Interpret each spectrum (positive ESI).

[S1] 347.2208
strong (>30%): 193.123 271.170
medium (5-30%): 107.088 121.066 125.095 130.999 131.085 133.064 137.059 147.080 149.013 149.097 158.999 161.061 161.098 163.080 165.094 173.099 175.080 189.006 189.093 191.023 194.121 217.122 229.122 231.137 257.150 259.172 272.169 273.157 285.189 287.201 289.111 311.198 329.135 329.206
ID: Best ion formula, uncertain: C21H31O4+. tR 6.3 min.
Annotated peaks: 121.066 C8H9O+; 125.095 C8H13O+; 131.085 C10H11+; 137.059 C8H9O2+; 147.080 C10H11O+; 149.097 C10H13O+; 193.123 C12H17O2+; 217.122 C14H17O2+; 229.122 C15H17O2+; 231.137 C15H19O2+; 271.170 C18H23O2+ (loss of C3H8O2); 287.201 C19H27O2+ (loss of C2H4O2)

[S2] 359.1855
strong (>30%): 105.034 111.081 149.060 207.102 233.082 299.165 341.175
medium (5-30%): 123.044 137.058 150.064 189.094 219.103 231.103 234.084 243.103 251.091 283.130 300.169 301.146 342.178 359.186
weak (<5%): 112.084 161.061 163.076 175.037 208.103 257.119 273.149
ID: Likely Malabaricone C, O=C(CCCCCCCCc1ccc(O)c(O)c1)c1c(O)cccc1O (C21H26O5, [M+H]+). tR 6.6 min.
Annotated peaks: 105.034 C7H5O+ benzoyl; 111.081 C7H11O+; 123.044 C7H7O2+ from *Cc1ccc(O)c(O)c1; 149.060 C9H9O2+; 163.076 C10H11O2+; 207.102 C12H15O3+ from *CCCCCC(=O)c1c(O)cccc1O; 219.103 C13H15O3+; 231.103 C14H15O3+; 233.082 C13H13O4+; 243.103 C15H15O3+; 251.091 C13H15O5+; 299.165 C19H23O3+ (loss of C2H4O2); 341.175 C21H25O4+ (loss of H2O); 359.186 precursor
Ranked candidates for C21H26O5 [M+H]+: Malabaricone C, O=C(CCCCCCCCc1ccc(O)c(O)c1)c1c(O)cccc1O 0.81; something else 0.19

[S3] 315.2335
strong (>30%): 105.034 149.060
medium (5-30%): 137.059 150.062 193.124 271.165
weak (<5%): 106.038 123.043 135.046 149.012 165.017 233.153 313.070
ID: C21H31O2+; most likely C21H30O2 as [M+H]+. No structure assigned. tR 6.6 min.
Annotated peaks: 105.034 C7H5O+; 137.059 C8H9O2+; 149.060 C9H9O2+
Ranked candidates for C21H30O2 [M+H]+: delta-8-tetrahydrocannabinol, CCCCCc1cc(O)c2c(c1)OC(C)(C)C1CC=C(C)CC21 0.16; Isotetrahydrocannabinol, C=C(C)C1CCC2(C)CC1c1c(O)cc(CCCCC)cc1O2 0.10; Cannabidiol, C=C(C)C1CCC(C)=CC1c1c(O)cc(CCCCC)cc1O 0.09; Cannabichromene, CCCCCc1cc(O)c2c(c1)OC(C)(CCC=C(C)C)C=C2 0.05; Abnormal cannabidiol, C=C(C)C1CCC(C)=CC1c1c(O)cc(O)cc1CCCCC 0.04; something else 0.56

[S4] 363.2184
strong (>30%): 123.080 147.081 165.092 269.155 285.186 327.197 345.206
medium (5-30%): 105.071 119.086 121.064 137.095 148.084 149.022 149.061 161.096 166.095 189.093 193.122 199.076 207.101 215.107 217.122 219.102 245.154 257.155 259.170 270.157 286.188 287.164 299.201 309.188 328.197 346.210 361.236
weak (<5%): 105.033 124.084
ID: C21H31O5+; most likely C21H30O5 as [M+H]+. No structure assigned. tR 7.3 min.
Annotated peaks: 105.033 C7H5O+; 105.071 C8H9+; 119.086 C9H11+; 121.064 C8H9O+; 123.080 C8H11O+; 137.095 C9H13O+; 147.081 C10H11O+; 161.096 C11H13O+; 165.092 C10H13O2+; 193.122 C12H17O2+; 199.076 C13H11O2+; 207.101 C12H15O3+; 215.107 C14H15O2+; 217.122 C14H17O2+; 219.102 C13H15O3+; 245.154 C16H21O2+; 257.155 C17H21O2+; 259.170 C17H23O2+; 269.155 C18H21O2+ (loss of C3H10O3); 285.186 C19H25O2+ (loss of C2H6O3); 287.164 C18H23O3+ (loss of C3H8O2); 299.201 C20H27O2+ (loss of CH2O2 + H2O); 327.197 C21H27O3+ (loss of 2 H2O); 345.206 C21H29O4+ (loss of H2O)

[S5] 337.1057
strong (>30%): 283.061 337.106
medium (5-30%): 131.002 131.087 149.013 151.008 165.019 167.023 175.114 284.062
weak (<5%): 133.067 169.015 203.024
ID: Reads as metal adduct ion. tR 6.5 min.

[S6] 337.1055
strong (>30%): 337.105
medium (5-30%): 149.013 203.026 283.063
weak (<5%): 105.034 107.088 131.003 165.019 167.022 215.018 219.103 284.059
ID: Reads as metal adduct ion. tR 6.5 min.

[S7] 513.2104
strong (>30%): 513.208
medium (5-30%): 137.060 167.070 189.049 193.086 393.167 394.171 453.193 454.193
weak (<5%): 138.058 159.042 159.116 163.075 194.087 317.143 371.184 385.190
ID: Tentatively COc1cc(CCC(CC(CCc2cc(OC)c(O)c(OC)c2)OC(C)=O)OC(C)=O)ccc1O (C26H34O9, [M+Na]+). Likely class: Diarylheptanoids. tR 5.9 min.
Annotated peaks: 137.060 C8H9O2+; 159.042 C8H8NaO2+; 159.116 C12H15+; 163.075 C10H11O2+; 167.070 C9H11O3+; 193.086 C11H13O3+; 393.167 C22H26NaO5+; 453.193 C26H29O7+ (loss of H5NaO2); 513.208 precursor
Ranked candidates for C26H34O9 [M+Na]+: COc1cc(CCC(CC(CCc2cc(OC)c(O)c(OC)c2)OC(C)=O)OC(C)=O)ccc1O 0.65; something else 0.35

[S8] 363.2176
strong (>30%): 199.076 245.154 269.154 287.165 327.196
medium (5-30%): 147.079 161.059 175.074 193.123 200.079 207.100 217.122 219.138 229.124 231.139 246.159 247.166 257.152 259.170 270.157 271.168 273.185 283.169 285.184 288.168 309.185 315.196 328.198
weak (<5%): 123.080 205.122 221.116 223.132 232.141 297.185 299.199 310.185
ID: C21H31O5+; most likely C21H30O5 as [M+H]+. No structure assigned. tR 5.9 min.
Annotated peaks: 123.080 C8H11O+; 161.059 C10H9O2+; 193.123 C12H17O2+; 199.076 C13H11O2+; 217.122 C14H17O2+; 219.138 C14H19O2+; 223.132 C13H19O3+; 229.124 C15H17O2+; 231.139 C15H19O2+; 245.154 C16H21O2+; 259.170 C17H23O2+; 269.154 C18H21O2+ (loss of C3H10O3); 271.168 C18H23O2+ (loss of C3H8O3); 273.185 C18H25O2+ (loss of C3H6O3); 283.169 C19H23O2+ (loss of C2H8O3); 285.184 C19H25O2+ (loss of C2H6O3); 287.165 C18H23O3+ (loss of C3H8O2); 297.185 C20H25O2+ (loss of CH6O3); 309.185 C21H25O2+ (loss of 3 H2O); 315.196 C20H27O3+ (loss of CH4O2); 327.196 C21H27O3+ (loss of 2 H2O)

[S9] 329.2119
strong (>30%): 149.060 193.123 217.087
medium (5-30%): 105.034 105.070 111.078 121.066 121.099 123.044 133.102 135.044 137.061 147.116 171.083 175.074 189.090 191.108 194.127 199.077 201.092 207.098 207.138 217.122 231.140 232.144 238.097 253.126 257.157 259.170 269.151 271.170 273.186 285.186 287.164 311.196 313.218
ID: C21H29O3+; most likely C21H28O3 as [M+H]+. No structure assigned. tR 6.7 min.
Annotated peaks: 105.034 C7H5O+; 105.070 C8H9+; 121.066 C8H9O+; 123.044 C7H7O2+; 133.102 C10H13+; 135.044 C8H7O2+; 149.060 C9H9O2+; 191.108 C12H15O2+; 193.123 C12H17O2+; 201.092 C13H13O2+; 207.138 C13H19O2+; 217.122 C14H17O2+; 231.140 C15H19O2+ (loss of C6H10O); 259.170 C17H23O2+ (loss of C4H6O); 271.170 C18H23O2+ (loss of C3H6O); 273.186 C18H25O2+ (loss of C3H4O); 285.186 C19H25O2+ (loss of C2H4O); 287.164 C18H23O3+ (loss of C3H6)
Ranked candidates for C21H28O3 [M+H]+: CCCCCc1cc(O)c2c(c1)OC(C)(C)C1CCC(C=O)=CC21 0.24; C=C(C)C1CCC(C=O)=CC1c1c(O)cc(CCCCC)cc1O 0.07; C=C(C=O)C1CCC(C)=CC1c1c(O)cc(CCCCC)cc1O 0.05; something else 0.64

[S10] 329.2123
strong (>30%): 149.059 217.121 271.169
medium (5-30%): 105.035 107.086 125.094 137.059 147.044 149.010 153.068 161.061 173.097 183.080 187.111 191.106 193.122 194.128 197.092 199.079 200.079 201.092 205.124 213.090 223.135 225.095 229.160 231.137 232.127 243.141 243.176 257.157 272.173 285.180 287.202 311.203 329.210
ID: Best ion formula, uncertain: C21H29O3+. tR 6.5 min.
Annotated peaks: 105.035 C7H5O+; 107.086 C8H11+; 137.059 C8H9O2+; 147.044 C9H7O2+; 149.059 C9H9O2+; 173.097 C12H13O+; 183.080 C13H11O+; 187.111 C13H15O+; 191.106 C12H15O2+; 193.122 C12H17O2+; 201.092 C13H13O2+; 205.124 C13H17O2+; 213.090 C14H13O2+; 229.160 C16H21O+; 231.137 C15H19O2+ (loss of C6H10O); 243.176 C17H23O+ (loss of C4H6O2); 271.169 C18H23O2+ (loss of C3H6O); 287.202 C19H27O2+ (loss of C2H2O); 329.210 precursor
Ranked candidates for C21H28O3 [M+H]+: Cannabicoumaronone, CCCCCc1cc2c3c(coc3c1)C(CCC(C)=O)C(C)(C)O2 0.10; something else 0.90

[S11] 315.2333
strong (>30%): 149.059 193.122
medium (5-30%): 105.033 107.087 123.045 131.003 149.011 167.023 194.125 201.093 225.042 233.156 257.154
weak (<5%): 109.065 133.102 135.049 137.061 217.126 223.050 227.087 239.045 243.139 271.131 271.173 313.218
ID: C21H31O2+; most likely C21H30O2 as [M+H]+. No structure assigned. tR 6.6 min.
Annotated peaks: 105.033 C7H5O+; 123.045 C7H7O2+; 137.061 C8H9O2+; 149.059 C9H9O2+; 193.122 C12H17O2+; 243.139 C16H19O2+ (loss of C5H12); 257.154 C17H21O2+ (loss of C4H10)
Ranked candidates for C21H30O2 [M+H]+: delta-8-tetrahydrocannabinol, CCCCCc1cc(O)c2c(c1)OC(C)(C)C1CC=C(C)CC21 0.16; Isotetrahydrocannabinol, C=C(C)C1CCC2(C)CC1c1c(O)cc(CCCCC)cc1O2 0.10; Cannabidiol, C=C(C)C1CCC(C)=CC1c1c(O)cc(CCCCC)cc1O 0.09; Cannabichromene, CCCCCc1cc(O)c2c(c1)OC(C)(CCC=C(C)C)C=C2 0.05; Abnormal cannabidiol, C=C(C)C1CCC(C)=CC1c1c(O)cc(O)cc1CCCCC 0.04; something else 0.56

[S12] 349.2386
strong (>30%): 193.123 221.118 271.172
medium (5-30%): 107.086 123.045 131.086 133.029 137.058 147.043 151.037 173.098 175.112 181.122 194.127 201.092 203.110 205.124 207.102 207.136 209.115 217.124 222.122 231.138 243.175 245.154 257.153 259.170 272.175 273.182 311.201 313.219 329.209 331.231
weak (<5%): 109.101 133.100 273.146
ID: Best ion formula, uncertain: C21H33O4+. tR 6.5 min.
Annotated peaks: 107.086 C8H11+; 109.101 C8H13+; 123.045 C7H7O2+; 131.086 C10H11+; 133.029 C8H5O2+; 147.043 C9H7O2+; 175.112 C12H15O+; 181.122 C11H17O2+; 193.123 C12H17O2+; 205.124 C13H17O2+; 207.102 C12H15O3+; 217.124 C14H17O2+; 221.118 C13H17O3+; 231.138 C15H19O2+; 243.175 C17H23O+; 245.154 C16H21O2+; 259.170 C17H23O2+ (loss of C4H10O2)
Ranked candidates for C21H32O4 [M+H]+: CCCCCc1cc(O)c2c(c1)OC(C)(CCC(O)C(C)(C)O)C=C2 0.15; Tricycloalternarene 1b, CC(CO)CCCC(C)C1=CCC2(C)OC3=C(CC12)C(=O)C(O)CC3 0.04; something else 0.81

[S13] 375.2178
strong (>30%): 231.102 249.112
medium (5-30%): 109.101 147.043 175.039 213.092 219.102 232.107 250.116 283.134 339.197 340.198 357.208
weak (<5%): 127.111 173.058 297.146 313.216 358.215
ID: C22H31O5+; most likely C22H30O5 as [M+H]+. No structure assigned. tR 7.3 min.
Annotated peaks: 109.101 C8H13+; 175.039 C10H7O3+; 213.092 C14H13O2+; 219.102 C13H15O3+; 231.102 C14H15O3+; 249.112 C14H17O4+; 339.197 C22H27O3+ (loss of 2 H2O); 357.208 C22H29O4+ (loss of H2O)
Ranked candidates for C22H30O5 [M+H]+: C=C(C)C1CCC(C)(O)C2Oc3cc(CCCCC)c(C(=O)O)c(O)c3C12 0.18; Cannabielsoic acid B, C=C(C)C1CCC(C)(O)C2Oc3c(C(=O)O)c(CCCCC)cc(O)c3C12 0.15; CCCCCc1cc2c(c(O)c1C(=O)O)C1C=C(C)CCC1(O)C(C)(C)O2 0.08; something else 0.59

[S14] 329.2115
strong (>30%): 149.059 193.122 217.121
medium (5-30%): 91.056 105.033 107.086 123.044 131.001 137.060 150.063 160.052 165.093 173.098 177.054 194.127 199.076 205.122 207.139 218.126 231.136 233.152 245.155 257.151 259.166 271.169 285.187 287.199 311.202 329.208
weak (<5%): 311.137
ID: C21H29O3+; most likely C21H28O3 as [M+H]+. No structure assigned. tR 6.5 min.
Annotated peaks: 105.033 C7H5O+; 107.086 C8H11+; 123.044 C7H7O2+; 137.060 C8H9O2+; 149.059 C9H9O2+; 177.054 C10H9O3+; 193.122 C12H17O2+; 199.076 C13H11O2+; 205.122 C13H17O2+; 207.139 C13H19O2+; 245.155 C16H21O2+ (loss of C5H8O); 271.169 C18H23O2+ (loss of C3H6O); 311.202 C21H27O2+ (loss of H2O); 329.208 precursor
Ranked candidates for C21H28O3 [M+H]+: CCCCCc1cc(O)c2c(c1)OC(C)(C)C1CC=C(C=O)CC21 0.39; CCCCCc1cc(O)c2c(c1)OC(C)(C)C1CCC(C=O)=CC21 0.12; CCCCCc1cc(O)c2c(c1)OC(C)(C)C1CC(C(C)=O)=CC21 0.04; something else 0.45

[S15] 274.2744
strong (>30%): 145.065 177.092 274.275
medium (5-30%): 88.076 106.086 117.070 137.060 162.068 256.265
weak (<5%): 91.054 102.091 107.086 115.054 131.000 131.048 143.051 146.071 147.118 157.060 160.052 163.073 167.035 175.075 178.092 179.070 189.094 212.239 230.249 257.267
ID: Composition C16H36NO2+; not identified further. tR 5.8 min.

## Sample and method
Source given for the study: food metagenome
MS platform: maXis
Material: beverage
Extract: ethanol-water
Method: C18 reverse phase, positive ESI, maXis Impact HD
Study: GFOP - Food - Plate1-26;28
